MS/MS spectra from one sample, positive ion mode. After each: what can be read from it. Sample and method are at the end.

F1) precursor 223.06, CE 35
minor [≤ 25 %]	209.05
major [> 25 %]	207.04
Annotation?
Likely siloxane background ion. This scan alone may not settle the call. tR 1642 s.

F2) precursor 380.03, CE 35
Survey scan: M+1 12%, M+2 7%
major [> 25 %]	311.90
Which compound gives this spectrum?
Likely inorganic or metal-containing ion. This scan alone may not settle the call. tR 1643 s.

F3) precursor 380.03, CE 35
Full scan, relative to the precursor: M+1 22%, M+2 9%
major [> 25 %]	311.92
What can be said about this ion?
Likely inorganic or metal-containing ion. This scan alone may not settle the call. tR 1645 s.

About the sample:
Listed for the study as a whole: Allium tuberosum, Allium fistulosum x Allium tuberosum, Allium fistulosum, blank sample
Acquired on: LTQ-FT (Thermo Fisher Scientific)
This injection: tissue: leaf; organism: Allium tuberosum; cultivar: Kinumidori
Data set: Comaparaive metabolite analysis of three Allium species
